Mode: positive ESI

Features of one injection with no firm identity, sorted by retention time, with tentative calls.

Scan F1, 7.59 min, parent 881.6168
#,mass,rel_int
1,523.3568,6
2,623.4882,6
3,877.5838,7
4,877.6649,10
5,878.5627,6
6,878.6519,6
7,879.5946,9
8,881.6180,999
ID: Ion formula probably C44H90NaO15+. This ion alone may not settle the call.

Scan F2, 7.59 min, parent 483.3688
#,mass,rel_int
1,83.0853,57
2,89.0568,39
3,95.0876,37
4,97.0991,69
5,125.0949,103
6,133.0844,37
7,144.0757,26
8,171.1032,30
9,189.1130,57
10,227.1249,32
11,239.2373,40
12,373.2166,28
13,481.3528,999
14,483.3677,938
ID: Ion formula probably C28H51O6+. A better scan would help confirm this.

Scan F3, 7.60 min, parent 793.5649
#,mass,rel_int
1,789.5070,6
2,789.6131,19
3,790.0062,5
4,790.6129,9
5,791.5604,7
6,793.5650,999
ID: Ion formula probably C40H82NaO13+. This ion alone may not settle the call.

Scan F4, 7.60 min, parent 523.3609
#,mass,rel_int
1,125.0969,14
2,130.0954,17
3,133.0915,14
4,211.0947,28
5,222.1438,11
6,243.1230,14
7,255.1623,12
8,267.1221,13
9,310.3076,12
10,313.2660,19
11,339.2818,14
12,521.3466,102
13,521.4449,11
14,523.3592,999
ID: Ion formula probably C28H52NaO7+. A better scan would help confirm this.

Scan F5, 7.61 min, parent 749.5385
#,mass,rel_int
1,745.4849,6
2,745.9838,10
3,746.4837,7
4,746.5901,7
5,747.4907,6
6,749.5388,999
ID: Ion formula probably C38H78NaO12+. This ion alone may not settle the call.

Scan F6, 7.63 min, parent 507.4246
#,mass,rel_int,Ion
1,85.1008,193,C6H13+
2,99.1154,131,
3,113.0669,131,
4,117.0916,772,C6H13O2+
5,141.1629,999,C10H21+
6,159.0784,134,
7,175.1291,193,
8,199.2054,456,C13H27O+
9,233.1808,140,
10,243.1392,280,
11,257.2470,551,C16H33O2+
12,315.2851,131,
13,504.6559,131,
14,505.3668,263,
ID: C28H59O7+; most likely C28H58O7 as [M+H]+. No structure assigned. A better scan would help confirm this. Confidence 0.77.
Structure candidates for C28H58O7 [M+H]+, most likely first: CCCCCCCCCCOCC(C)OCC(C)OCC(C)OCC(C)OCC(C)OCC(C)O (in silico), p=0.10; none of these, p=0.90

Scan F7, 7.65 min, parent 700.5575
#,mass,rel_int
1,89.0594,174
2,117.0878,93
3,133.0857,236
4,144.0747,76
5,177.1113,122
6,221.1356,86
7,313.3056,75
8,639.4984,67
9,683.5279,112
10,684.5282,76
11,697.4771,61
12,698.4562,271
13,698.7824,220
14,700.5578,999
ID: Ion formula probably C36H78NO11+. A better scan would help confirm this.

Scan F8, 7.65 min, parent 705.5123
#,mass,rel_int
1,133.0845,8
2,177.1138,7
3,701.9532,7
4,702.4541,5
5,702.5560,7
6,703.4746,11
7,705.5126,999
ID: Ion formula probably C36H74NaO11+. This ion alone may not settle the call.

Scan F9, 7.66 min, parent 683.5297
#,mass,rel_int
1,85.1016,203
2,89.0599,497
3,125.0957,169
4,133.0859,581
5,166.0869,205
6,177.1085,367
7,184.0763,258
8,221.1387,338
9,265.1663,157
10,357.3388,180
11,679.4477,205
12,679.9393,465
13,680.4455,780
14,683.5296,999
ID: Small ions: 133.0859 C6H13O3+, 125.0957 C8H13O+, 89.0599 C4H9O2+, 85.1016 C6H13+. Possible markers: 133.0859 (polyethylene glycol unit), 89.0599 (polyethylene glycol unit).

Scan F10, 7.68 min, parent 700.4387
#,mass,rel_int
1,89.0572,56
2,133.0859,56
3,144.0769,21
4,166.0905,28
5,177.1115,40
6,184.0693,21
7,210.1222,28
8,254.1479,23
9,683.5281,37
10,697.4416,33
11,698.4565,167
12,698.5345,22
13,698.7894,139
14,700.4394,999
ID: Small ions: 133.0859 C6H13O3+. Possible markers: 133.0859 (polyethylene glycol unit).

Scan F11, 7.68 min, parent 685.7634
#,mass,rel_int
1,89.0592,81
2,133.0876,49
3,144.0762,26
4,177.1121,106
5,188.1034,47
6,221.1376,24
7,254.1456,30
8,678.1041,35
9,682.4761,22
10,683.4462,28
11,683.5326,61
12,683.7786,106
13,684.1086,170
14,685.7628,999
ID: Small ions: 144.0762 C5H10N3O2+, 89.0592 C4H9O2+. Possible markers: 89.0592 (polyethylene glycol unit).

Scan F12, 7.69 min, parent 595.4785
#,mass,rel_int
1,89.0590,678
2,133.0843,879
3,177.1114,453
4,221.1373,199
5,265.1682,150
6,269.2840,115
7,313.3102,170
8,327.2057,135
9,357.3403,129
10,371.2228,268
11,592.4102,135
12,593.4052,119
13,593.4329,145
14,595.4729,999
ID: Small ions: 89.0590 C4H9O2+. Possible markers: 89.0590 (polyethylene glycol unit).

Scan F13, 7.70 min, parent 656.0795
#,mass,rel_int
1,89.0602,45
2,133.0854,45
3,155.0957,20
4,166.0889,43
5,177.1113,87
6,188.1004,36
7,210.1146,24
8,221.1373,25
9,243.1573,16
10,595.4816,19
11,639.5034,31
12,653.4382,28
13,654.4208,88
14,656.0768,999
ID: Small ions: 89.0602 C4H9O2+. Possible markers: 89.0602 (polyethylene glycol unit).

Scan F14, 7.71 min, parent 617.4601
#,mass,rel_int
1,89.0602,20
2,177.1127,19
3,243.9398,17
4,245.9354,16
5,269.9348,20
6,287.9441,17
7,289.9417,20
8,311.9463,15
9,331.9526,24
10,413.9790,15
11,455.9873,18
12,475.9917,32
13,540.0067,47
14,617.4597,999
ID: The ion is C32H66NaO9+. This ion alone may not settle the call.

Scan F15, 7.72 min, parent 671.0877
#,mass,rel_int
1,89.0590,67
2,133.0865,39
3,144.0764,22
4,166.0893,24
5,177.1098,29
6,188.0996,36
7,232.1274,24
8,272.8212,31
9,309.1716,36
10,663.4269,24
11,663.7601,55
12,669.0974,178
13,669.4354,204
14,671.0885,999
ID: Small ions: 144.0764 C5H10N3O2+, 89.0590 C4H9O2+. Possible markers: 89.0590 (polyethylene glycol unit).

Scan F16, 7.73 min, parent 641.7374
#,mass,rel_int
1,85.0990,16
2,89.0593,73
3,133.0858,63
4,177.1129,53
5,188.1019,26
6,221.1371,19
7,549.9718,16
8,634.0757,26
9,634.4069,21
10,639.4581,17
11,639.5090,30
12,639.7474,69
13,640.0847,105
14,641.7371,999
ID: Small ions: 133.0858 C6H13O3+, 89.0593 C4H9O2+. Possible markers: 133.0858 (polyethylene glycol unit), 89.0593 (polyethylene glycol unit).

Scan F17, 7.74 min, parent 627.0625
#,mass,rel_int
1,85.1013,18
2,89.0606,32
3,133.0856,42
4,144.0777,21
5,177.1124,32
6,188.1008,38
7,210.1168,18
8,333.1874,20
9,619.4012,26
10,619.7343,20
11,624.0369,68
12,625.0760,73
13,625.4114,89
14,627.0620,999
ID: Small ions: 133.0856 C6H13O3+, 85.1013 C6H13+. Possible markers: 133.0856 (polyethylene glycol unit).

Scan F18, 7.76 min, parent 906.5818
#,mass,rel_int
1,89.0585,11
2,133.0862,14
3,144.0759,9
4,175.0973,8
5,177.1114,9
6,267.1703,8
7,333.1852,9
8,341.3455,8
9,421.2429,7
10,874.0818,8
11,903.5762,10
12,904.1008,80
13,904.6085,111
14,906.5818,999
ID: Small ions: 144.0759 C5H10N3O2+, 133.0862 C6H13O3+.

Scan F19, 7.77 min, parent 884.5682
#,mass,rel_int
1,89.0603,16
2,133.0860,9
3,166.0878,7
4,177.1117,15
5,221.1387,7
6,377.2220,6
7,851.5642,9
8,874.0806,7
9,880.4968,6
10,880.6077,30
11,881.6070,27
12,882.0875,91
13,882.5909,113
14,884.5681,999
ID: Small ions: 133.0860 C6H13O3+, 89.0603 C4H9O2+.

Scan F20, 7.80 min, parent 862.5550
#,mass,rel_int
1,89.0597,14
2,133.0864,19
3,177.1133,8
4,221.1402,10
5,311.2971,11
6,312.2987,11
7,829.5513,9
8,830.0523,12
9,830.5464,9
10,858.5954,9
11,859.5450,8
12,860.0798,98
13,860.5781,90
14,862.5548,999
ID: Small ions: 133.0864 C6H13O3+, 89.0597 C4H9O2+. Possible markers: 133.0864 (polyethylene glycol unit).

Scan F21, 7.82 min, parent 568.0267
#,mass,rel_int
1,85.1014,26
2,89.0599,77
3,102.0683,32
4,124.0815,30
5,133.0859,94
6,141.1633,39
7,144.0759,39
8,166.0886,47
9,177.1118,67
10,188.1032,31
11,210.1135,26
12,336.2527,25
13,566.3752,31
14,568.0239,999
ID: Small ions: 144.0759 C5H10N3O2+, 141.1633 C10H21+, 133.0859 C6H13O3+, 89.0599 C4H9O2+, 85.1014 C6H13+. Possible markers: 133.0859 (polyethylene glycol unit), 89.0599 (polyethylene glycol unit).

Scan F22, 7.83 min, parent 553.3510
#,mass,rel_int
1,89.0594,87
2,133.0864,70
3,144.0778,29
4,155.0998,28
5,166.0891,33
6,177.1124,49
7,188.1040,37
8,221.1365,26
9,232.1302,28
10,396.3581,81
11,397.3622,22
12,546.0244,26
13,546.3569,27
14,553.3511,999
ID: Ion formula probably C32H50NaO6+. A better scan would help confirm this.

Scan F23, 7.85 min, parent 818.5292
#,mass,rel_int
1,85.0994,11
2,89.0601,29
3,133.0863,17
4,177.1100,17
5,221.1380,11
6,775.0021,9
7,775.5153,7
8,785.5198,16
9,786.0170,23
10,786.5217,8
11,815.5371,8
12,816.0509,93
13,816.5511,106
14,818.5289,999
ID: Ion formula probably C46H77NO9P+. A better scan would help confirm this.

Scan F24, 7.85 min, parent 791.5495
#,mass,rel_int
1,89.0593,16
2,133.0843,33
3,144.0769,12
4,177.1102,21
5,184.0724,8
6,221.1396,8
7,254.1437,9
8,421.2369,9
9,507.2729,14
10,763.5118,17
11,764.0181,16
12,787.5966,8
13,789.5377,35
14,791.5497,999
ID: The ion is C40H80NaO13+. This ion alone may not settle the call.

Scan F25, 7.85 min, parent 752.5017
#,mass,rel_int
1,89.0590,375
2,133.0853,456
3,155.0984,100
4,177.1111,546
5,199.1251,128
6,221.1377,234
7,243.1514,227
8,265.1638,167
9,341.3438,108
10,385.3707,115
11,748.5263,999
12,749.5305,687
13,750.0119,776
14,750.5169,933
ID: Small ions: 89.0590 C4H9O2+. Possible markers: 89.0590 (polyethylene glycol unit).

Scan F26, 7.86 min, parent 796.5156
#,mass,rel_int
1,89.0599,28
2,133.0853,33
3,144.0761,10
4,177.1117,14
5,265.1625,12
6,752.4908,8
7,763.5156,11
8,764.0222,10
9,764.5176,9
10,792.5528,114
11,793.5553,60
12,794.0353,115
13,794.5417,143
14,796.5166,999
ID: Small ions: 144.0761 C5H10N3O2+, 89.0599 C4H9O2+. Possible markers: 89.0599 (polyethylene glycol unit).

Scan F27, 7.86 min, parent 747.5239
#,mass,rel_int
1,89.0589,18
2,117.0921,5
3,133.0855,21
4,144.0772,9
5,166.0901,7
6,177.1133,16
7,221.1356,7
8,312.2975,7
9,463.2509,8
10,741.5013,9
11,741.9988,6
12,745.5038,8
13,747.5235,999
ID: Tentatively CCCCCCCCCCCCCCCCCC(=O)OCCOCCOCCOCCOCCOCCOCCOCCOCCOCCO or a related isomer (C38H76O12, [M+Na]+).

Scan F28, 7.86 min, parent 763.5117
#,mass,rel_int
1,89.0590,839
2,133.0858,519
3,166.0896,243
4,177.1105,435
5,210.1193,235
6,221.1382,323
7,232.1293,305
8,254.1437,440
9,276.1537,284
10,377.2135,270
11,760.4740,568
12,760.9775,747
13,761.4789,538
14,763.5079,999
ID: Small ions: 133.0858 C6H13O3+, 89.0590 C4H9O2+. Possible markers: 133.0858 (polyethylene glycol unit), 89.0590 (polyethylene glycol unit).

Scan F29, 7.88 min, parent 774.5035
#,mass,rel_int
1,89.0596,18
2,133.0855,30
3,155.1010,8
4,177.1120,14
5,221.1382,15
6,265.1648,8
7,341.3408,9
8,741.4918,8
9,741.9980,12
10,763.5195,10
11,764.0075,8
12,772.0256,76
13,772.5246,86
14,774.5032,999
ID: Small ions: 133.0855 C6H13O3+, 89.0596 C4H9O2+. Possible markers: 133.0855 (polyethylene glycol unit), 89.0596 (polyethylene glycol unit).
